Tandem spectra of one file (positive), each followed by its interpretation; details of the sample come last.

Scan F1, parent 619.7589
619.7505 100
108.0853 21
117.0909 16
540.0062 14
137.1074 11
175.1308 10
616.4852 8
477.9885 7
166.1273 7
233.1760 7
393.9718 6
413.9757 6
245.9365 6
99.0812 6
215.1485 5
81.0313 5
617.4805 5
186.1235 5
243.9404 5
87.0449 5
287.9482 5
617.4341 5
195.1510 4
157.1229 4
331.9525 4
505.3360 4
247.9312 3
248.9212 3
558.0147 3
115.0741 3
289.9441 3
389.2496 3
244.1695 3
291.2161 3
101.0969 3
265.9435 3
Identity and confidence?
Fragments with one fitting formula: 157.1229 C9H17O2+, 137.1074 C8H13N2+, 117.0909 C6H13O2+. tR 520 s.

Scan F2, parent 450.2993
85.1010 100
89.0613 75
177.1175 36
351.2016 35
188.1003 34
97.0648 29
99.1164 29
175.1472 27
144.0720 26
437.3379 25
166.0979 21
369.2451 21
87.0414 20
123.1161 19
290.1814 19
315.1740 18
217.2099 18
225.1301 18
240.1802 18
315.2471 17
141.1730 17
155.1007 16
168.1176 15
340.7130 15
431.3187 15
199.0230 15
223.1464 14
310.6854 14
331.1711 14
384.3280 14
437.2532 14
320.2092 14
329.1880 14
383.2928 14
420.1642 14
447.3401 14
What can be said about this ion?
Fragments with one fitting formula: 123.1161 C9H15+, 99.1164 C7H15+, 97.0648 C6H9O+, 85.1010 C6H13+. tR 360 s.

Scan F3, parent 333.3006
141.1654 100
85.1012 92 C6H13+
117.0919 56 C6H13O2+
99.1176 38 C7H15+
193.1431 32 C9H21O4+ loss of C10H20
199.2090 13
181.1913 10
333.3018 10 C19H41O4+ precursor
142.1654 8
100.1227 8
97.1004 7 C7H13+
118.0921 7
135.1030 7
151.0972 6 C6H15O4+ loss of C13H26
194.1473 6
152.0999 6
158.9969 6
83.0848 6 C6H11+
330.6873 6
77.0592 5 C3H9O2+
86.1046 5
203.0603 5
313.1576 5
139.1494 5
249.1816 4
89.0663 4
99.0748 4
181.1196 4
201.0485 4
317.3128 4
213.0687 4
102.0944 4
169.1602 4
175.1320 4
185.0975 4
331.1800 4
Identity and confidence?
Best ion formula, uncertain: C19H41O4+. This scan alone may not settle the call. Estimated probability 0.78. tR 410 s.
Chance of each structure for C19H40O4 [M+H]+: CCCCCC(C)C(C)(C)OC(C)COC(C)COC(C)CO 0.06 | 2-[2-[2-(2-propylheptoxy)propoxy]propoxy]propan-1-ol, CCCCCC(CCC)COC(C)COC(C)COC(C)CO 0.05 | CCCC(C)C(OC(C)COC(C)COC(C)CO)C(C)(C)C 0.04 | CCCCCC(C)(OC(C)COC(C)COC(C)CO)C(C)C 0.03 | 2-[2-(2-decoxypropoxy)propoxy]propan-1-ol, CCCCCCCCCCOC(C)COC(C)COC(C)CO 0.03 | none of these 0.79

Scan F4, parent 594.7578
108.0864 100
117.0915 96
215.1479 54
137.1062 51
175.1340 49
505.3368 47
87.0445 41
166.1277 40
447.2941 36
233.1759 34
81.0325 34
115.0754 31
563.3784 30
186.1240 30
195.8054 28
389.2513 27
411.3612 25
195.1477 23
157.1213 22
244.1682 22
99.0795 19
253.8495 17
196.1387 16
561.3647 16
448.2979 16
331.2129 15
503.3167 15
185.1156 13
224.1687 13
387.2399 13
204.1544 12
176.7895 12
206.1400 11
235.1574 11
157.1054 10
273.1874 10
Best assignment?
Fragments with one fitting formula: 117.0915 C6H13O2+, 115.0754 C6H11O2+, 87.0445 C4H7O2+. tR 540 s.

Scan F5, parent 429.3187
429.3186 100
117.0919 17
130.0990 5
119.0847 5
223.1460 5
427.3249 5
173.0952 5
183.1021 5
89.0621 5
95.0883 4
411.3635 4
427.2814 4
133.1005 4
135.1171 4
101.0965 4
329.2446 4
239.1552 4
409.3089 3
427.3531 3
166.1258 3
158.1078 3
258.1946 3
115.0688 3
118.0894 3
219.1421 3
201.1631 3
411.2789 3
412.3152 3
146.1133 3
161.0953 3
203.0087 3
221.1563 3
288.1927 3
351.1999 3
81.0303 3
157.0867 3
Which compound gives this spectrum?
Fragments with one fitting formula: 135.1171 C10H15+, 133.1005 C10H13+, 101.0965 C6H13O+. tR 336 s.

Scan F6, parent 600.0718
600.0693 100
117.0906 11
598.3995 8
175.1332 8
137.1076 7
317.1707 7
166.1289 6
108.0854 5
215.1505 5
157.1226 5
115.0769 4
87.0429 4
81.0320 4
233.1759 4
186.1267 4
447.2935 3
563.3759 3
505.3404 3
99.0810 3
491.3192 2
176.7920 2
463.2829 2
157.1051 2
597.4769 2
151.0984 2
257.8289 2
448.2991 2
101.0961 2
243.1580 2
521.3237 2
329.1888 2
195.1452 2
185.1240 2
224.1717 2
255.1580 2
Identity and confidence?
Fragments with one fitting formula: 157.1226 C9H17O2+, 137.1076 C8H13N2+, 101.0961 C6H13O+, 99.0810 C6H11O+. tR 513 s.

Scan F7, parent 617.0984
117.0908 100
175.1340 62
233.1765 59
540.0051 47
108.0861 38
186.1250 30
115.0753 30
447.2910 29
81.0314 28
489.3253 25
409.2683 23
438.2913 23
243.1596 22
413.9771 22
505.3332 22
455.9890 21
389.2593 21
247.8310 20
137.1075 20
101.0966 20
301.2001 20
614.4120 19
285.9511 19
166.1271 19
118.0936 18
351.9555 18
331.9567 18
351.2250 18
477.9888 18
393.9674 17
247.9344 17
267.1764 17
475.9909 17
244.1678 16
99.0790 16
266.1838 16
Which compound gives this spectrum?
Fragments with one fitting formula: 137.1075 C8H13N2+, 117.0908 C6H13O2+, 115.0753 C6H11O2+, 101.0966 C6H13O+. tR 534 s.

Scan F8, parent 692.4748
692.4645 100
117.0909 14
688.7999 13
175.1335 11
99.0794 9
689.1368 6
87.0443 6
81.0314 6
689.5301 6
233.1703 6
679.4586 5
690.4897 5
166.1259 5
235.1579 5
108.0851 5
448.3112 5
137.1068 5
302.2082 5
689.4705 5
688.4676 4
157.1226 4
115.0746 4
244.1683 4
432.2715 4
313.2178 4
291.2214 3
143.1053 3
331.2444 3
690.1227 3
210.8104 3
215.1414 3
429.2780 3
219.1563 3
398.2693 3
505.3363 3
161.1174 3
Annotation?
Fragments with one fitting formula: 161.1174 C8H17O3+, 157.1226 C9H17O2+, 137.1068 C8H13N2+, 117.0909 C6H13O2+, 87.0443 C4H7O2+. tR 544 s.

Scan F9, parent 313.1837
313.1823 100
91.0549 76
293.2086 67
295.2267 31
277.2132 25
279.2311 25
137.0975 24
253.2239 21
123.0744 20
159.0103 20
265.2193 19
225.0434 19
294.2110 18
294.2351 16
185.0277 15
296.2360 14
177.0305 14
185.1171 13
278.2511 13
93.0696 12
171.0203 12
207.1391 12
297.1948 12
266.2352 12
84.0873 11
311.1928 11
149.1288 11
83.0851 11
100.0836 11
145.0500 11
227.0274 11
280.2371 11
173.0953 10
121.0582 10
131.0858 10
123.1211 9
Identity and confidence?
Fragments with one fitting formula: 149.1288 C6H17N2O2+, 93.0696 C7H9+, 91.0549 C7H7+, 83.0851 C6H11+. Commonly read as 91.0549 (benzyl or tropylium), though other structures fit. tR 320 s.

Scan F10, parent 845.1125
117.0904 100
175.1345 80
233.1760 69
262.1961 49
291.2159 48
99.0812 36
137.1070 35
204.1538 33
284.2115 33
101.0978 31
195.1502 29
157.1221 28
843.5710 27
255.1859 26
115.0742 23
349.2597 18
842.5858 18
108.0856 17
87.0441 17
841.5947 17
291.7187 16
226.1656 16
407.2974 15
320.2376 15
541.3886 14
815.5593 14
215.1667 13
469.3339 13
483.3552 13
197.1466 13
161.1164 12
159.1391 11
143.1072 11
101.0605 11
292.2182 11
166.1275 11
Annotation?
Fragments with one fitting formula: 157.1221 C9H17O2+, 143.1072 C8H15O2+, 137.1070 C8H13N2+, 87.0441 C4H7O2+. tR 513 s.

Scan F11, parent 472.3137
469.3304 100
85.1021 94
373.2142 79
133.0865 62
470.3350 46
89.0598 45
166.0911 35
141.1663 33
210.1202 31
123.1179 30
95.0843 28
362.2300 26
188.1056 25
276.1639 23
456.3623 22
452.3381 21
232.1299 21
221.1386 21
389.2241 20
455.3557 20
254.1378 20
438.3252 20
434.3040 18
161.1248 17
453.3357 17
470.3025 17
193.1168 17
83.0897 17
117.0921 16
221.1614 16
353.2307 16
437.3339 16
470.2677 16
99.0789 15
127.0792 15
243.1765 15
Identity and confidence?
Mass differences fit H2S to 438.3252. Fragments with one fitting formula: 133.0865 C6H13O3+, 89.0598 C4H9O2+. Commonly read as 133.0865 (polyethylene glycol unit), 89.0598 (polyethylene glycol unit), though other structures fit. tR 360 s.

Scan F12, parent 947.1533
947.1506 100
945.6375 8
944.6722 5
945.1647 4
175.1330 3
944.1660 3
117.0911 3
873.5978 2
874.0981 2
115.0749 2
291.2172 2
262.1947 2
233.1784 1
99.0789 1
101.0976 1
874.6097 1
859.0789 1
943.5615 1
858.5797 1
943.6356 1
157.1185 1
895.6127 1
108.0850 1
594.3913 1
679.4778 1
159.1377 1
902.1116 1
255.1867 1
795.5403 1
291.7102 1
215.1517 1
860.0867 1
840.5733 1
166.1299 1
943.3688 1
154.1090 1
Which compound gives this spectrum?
Fragments with one fitting formula: 159.1377 C9H19O2+, 117.0911 C6H13O2+. tR 532 s.

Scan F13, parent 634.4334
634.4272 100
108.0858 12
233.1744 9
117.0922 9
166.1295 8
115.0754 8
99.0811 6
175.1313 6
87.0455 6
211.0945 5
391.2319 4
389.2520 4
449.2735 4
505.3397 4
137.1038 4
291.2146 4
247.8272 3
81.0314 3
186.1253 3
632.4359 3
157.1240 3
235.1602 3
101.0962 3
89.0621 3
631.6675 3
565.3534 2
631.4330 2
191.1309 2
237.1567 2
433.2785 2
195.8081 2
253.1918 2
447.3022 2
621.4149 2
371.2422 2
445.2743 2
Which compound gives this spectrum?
Fragments with one fitting formula: 115.0754 C6H11O2+, 101.0962 C6H13O+, 99.0811 C6H11O+. tR 517 s.

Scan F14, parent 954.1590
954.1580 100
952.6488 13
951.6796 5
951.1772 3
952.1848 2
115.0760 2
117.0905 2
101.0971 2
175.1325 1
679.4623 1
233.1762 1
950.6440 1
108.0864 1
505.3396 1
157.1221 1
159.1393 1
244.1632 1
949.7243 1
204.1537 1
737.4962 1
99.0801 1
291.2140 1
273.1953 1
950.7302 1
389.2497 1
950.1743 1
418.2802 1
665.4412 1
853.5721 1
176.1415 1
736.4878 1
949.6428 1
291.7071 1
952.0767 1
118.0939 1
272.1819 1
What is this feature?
Fragments with one fitting formula: 157.1221 C9H17O2+, 115.0760 C6H11O2+. tR 546 s.

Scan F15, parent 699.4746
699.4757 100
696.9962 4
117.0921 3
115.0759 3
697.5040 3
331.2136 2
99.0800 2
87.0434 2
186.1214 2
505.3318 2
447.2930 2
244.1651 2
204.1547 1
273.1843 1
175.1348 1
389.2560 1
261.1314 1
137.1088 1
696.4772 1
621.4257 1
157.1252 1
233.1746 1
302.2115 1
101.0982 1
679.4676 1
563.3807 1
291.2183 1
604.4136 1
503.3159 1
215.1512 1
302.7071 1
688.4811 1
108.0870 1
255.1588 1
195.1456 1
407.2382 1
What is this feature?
Mass differences fit HF to 679.4676, C6H6 to 621.4257. Fragments with one fitting formula: 115.0759 C6H11O2+, 87.0434 C4H7O2+. tR 472 s.

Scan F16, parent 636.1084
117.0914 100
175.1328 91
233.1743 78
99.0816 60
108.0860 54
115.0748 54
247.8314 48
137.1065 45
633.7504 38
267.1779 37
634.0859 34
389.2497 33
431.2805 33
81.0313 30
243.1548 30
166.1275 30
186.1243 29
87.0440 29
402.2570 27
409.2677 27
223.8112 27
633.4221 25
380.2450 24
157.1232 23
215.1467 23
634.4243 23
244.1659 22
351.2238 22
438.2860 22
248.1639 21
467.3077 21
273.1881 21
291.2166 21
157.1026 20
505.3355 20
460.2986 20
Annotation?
Fragments with one fitting formula: 117.0914 C6H13O2+, 87.0440 C4H7O2+. tR 544 s.
